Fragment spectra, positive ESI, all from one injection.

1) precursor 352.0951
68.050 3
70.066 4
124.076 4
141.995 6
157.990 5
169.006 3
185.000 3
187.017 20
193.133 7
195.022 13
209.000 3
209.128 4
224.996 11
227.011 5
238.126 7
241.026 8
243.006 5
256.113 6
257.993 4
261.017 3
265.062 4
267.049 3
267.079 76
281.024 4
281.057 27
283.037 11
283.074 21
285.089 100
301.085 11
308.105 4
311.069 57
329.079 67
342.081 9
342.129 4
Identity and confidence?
Likely iron adduct ion: FeC14H22N3O4+. (p = 0.89). Observed at 1.6 min.

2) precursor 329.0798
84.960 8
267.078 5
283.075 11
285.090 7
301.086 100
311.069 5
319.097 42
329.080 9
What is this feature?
Losses from the precursor: CO to 301.086, CH2O2 to 283.075. Observed at 1.6 min.

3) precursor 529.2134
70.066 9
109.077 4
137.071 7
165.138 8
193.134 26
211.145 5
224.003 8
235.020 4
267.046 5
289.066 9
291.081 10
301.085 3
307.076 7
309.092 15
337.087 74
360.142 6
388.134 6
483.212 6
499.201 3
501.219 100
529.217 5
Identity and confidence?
Losses from the precursor: CO to 501.219. Fragments with one fitting formula: 137.071 C7H9N2O+, 70.066 C4H8N+. Observed at 1.6 min.

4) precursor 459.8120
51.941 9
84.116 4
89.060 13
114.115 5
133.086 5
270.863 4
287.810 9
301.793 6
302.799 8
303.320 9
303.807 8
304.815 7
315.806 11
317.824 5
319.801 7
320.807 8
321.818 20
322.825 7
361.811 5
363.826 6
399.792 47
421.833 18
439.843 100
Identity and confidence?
Reads as inorganic or metal-containing ion. (p = 0.80). Observed at 1.6 min.

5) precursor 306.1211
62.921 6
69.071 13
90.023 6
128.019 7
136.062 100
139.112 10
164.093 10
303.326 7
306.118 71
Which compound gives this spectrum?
Fragments with one fitting formula: 139.112 C9H15O+, 136.062 C5H6N5+, 69.071 C5H9+. Observed at 1.6 min.

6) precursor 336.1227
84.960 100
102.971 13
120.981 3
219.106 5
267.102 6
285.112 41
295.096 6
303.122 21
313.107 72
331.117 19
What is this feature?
Likely calcium adduct ion: CaC14H22N3O4+. (p = 0.66). Observed at 1.7 min.

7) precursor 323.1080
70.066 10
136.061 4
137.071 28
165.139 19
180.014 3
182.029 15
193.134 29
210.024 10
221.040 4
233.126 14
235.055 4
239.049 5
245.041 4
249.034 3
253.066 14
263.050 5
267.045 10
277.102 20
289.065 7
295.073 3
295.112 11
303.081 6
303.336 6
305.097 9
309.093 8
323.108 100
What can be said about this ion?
Losses from the precursor: CH2O2 to 277.102, C4H8 to 267.045. Fragments with one fitting formula: 165.139 C10H17N2+, 137.071 C7H9N2O+, 70.066 C4H8N+. Observed at 1.7 min.

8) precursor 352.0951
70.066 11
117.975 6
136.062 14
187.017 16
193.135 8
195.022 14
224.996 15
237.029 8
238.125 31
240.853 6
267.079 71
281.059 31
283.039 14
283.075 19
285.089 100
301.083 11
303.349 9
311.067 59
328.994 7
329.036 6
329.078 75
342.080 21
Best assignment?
Likely iron adduct ion: FeC14H22N3O4+. (p = 0.89). Observed at 1.7 min.

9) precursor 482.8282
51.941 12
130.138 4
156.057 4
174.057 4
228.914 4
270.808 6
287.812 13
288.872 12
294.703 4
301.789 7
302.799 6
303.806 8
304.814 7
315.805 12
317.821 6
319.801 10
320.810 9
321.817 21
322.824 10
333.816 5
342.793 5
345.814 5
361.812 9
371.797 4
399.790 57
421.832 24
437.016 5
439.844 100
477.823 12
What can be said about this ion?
Reads as inorganic or metal-containing ion. (p = 0.80). Observed at 1.7 min.

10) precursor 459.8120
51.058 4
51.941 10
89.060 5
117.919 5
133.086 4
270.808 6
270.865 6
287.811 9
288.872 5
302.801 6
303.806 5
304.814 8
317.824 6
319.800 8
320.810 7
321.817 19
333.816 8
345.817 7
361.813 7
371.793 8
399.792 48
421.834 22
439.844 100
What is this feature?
Reads as inorganic or metal-containing ion. (p = 0.80). Observed at 1.7 min.

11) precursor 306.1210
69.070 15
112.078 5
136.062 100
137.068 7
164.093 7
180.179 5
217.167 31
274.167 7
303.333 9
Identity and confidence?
Fragments with one fitting formula: 136.062 C5H6N5+, 69.070 C5H9+. Observed at 1.7 min.

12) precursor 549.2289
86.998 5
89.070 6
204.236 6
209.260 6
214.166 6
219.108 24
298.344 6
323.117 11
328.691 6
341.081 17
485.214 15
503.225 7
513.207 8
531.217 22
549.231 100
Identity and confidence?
Losses from the precursor: CH2O2 to 503.225, CH2O2 + H2O to 485.214. Observed at 1.7 min.

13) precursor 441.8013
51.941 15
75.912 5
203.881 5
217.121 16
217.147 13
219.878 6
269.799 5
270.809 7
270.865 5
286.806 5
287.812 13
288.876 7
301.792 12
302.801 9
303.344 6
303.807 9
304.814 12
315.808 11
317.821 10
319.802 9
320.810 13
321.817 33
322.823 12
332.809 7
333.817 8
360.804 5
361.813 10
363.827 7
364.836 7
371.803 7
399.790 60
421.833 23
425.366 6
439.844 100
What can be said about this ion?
Reads as inorganic or metal-containing ion. (p = 0.80). Observed at 1.7 min.

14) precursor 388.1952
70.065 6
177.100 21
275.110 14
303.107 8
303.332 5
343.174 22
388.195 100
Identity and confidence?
Losses from the precursor: CH3NO to 343.174. Fragments with one fitting formula: 70.065 C4H8N+. Observed at 1.8 min.

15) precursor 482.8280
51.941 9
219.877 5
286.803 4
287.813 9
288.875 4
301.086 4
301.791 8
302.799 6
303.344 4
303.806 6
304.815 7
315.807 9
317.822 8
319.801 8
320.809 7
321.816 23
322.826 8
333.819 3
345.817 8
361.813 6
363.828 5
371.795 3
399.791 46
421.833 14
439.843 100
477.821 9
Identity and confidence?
Reads as inorganic or metal-containing ion. (p = 0.80). Observed at 1.8 min.

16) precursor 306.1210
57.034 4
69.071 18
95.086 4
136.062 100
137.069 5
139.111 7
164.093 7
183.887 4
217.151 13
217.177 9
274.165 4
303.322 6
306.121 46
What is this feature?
Fragments with one fitting formula: 136.062 C5H6N5+, 69.071 C5H9+. Observed at 1.8 min.

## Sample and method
Organism or sample type: Staphylococcus
MS platform: Q Exactive HF
Preparation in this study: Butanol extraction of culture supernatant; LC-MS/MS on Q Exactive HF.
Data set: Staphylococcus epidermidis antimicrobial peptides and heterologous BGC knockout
Keywords: Antimicrobial Peptides, Non-targeted Metabolomics
Accession: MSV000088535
